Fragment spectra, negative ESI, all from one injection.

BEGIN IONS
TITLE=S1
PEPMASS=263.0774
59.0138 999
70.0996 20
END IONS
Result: Likely formula C10H16O8 ([M-H]-, ion C10H15O8-). (p = 0.88). Energy setting: 27.5.
Assigned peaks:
59.0138 = C2H3O2-

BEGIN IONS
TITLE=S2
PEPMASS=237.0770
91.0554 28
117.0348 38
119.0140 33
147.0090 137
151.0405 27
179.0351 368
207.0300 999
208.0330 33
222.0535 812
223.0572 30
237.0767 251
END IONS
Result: [M-H]- of C12H14O5; probably Methyl sinapate, COC(=O)C=Cc1cc(OC)c(O)c(OC)c1 or a near isomer. (p = 0.74). Energy setting: 27.5.
Assigned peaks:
179.0351 = C9H7O4- (loss of C3H6O)
207.0300 = C10H7O5- (loss of C2H6)
222.0535 = C11H10O5-•
237.0767 = precursor
Ranked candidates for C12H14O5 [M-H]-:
Methyl sinapate, COC(=O)C=Cc1cc(OC)c(O)c(OC)c1, p=0.35
none of these, p=0.65

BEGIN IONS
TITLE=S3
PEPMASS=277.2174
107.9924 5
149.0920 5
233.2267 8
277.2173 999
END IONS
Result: Likely formula C18H30O2 ([M-H]-, ion C18H29O2-). Energy setting: 27.5.

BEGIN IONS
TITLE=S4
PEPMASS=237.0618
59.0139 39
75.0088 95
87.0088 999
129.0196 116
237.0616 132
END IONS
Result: Tentatively O=C(O)C(=O)CC(O)C(O)C(O)C(O)CO (C8H14O8, [M-H]-). (p = 0.52). Energy setting: 27.5.
Assigned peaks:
75.0088 = C2H3O3- (loss of C6H10O5)
87.0088 = C3H3O3- (loss of C5H10O5)
129.0196 = C5H5O4- (loss of C3H8O4)
237.0616 = precursor
Ranked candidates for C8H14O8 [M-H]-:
O=C(O)C(=O)CC(O)C(O)C(O)C(O)CO, p=0.52
3-Deoxy-manno-oct-2-ulosonic acid, O=C(O)C1(O)CC(O)C(O)C(C(O)CO)O1, p=0.26
none of these, p=0.22

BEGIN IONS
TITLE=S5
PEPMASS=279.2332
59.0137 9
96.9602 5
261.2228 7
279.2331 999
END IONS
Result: Probably FA 18:2, C18H32O2, as [M-H]-. (p = 0.84). Energy setting: 27.5.
Assigned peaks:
59.0137 = C2H3O2-
261.2228 = C18H29O- (loss of H2O)
279.2331 = precursor

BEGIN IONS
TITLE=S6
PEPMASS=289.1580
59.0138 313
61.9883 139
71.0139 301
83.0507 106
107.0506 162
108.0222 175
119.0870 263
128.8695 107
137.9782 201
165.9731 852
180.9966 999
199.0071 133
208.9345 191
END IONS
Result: Small ions: 119.0870 C9H11-, 107.0506 C7H7O-, 83.0507 C5H7O-, 71.0139 C3H3O2-, 59.0138 C2H3O2-. Energy setting: 27.5.

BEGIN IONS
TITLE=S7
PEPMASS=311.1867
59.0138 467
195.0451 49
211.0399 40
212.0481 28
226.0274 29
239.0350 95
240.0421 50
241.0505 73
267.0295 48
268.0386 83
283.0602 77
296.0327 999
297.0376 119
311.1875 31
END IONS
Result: Ion formula probably C17H27O5-. Much of the strong signal is not assigned to this ion. Energy setting: 27.5.

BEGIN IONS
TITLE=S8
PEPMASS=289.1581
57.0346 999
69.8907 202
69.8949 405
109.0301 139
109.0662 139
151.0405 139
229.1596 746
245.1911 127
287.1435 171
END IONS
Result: Small ions: 109.0662 C7H9O-, 109.0301 C6H5O2-, 57.0346 C3H5O-. Energy setting: 27.5.

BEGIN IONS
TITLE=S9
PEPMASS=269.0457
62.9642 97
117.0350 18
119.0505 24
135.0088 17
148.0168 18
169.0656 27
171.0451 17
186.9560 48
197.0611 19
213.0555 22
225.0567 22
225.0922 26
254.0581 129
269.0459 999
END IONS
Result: Ion formula C15H9O5-; adduct and structure open. Energy setting: 27.5.

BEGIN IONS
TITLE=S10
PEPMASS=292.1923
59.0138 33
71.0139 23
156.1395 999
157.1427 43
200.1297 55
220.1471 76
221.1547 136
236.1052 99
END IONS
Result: [M-H]- of C17H27NO3, probably Nonivamide, CCCCCCCCC(=O)NCc1ccc(O)c(OC)c1. (p = 0.74). Energy setting: 27.5.
Assigned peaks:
156.1395 = C9H18NO- (*NC(=O)CCCCCCCC)
200.1297 = C10H18NO3- (loss of C7H8)
221.1547 = C14H21O2- (loss of C3H5NO)
Ranked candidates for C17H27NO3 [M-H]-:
Nonivamide, CCCCCCCCC(=O)NCc1ccc(O)c(OC)c1, p=0.74
Nordihydrocapsaicin, COc1cc(CNC(=O)CCCCCC(C)C)ccc1O, p=0.16
none of these, p=0.10

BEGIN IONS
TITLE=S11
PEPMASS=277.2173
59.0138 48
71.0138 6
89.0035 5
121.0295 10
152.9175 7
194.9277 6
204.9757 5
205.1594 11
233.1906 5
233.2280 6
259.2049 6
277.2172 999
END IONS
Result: Likely formula C18H30O2 ([M-H]-, ion C18H29O2-). Likely class: Fatty Acyls. (p = 0.97). Energy setting: 27.5.
Assigned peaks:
59.0138 = C2H3O2-
71.0138 = C3H3O2-
121.0295 = C7H5O2- (loss of C11H24)
205.1594 = C14H21O- (loss of C4H8O)
233.1906 = C16H25O- (loss of C2H4O)
233.2280 = C17H29- (loss of CO2)
277.2172 = precursor

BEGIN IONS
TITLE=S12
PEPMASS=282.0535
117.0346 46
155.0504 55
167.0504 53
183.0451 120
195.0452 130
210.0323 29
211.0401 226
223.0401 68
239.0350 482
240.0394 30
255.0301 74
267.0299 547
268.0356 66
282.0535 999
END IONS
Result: Tentative formulas, best first: C12H13NO5P- 0.44. Energy setting: 27.5.

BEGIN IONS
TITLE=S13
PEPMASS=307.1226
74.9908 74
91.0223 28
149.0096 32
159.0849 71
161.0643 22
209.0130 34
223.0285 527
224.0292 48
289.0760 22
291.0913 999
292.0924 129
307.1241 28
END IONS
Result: Tentative formulas, best first: C13H23O6S- 0.75. The first would be C13H24O6S as [M-H]-. If C13H23O6S-: fragments: 291.0913 C12H19O6S-, 223.0285 C7H11O6S-, 159.0849 C8H15OS-, 74.9908 C2H3OS-. Energy setting: 27.5.

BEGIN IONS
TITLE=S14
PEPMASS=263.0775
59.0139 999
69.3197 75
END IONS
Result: Likely formula C10H16O8 ([M-H]-, ion C10H15O8-). (p = 0.81). Energy setting: 27.5.
Assigned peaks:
59.0139 = C2H3O2-

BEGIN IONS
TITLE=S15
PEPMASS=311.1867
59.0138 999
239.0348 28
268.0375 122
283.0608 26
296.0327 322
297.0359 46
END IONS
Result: Ion formula probably C17H27O5-. (p = 0.89). Energy setting: 27.5.
Assigned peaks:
59.0138 = C2H3O2-

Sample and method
Organism listed for the study: Amorpha fruticosa
Instrument: Q Exactive
Study: Reference metabolome of Amorpha fruticosa, several tissues, redundant spectra removed
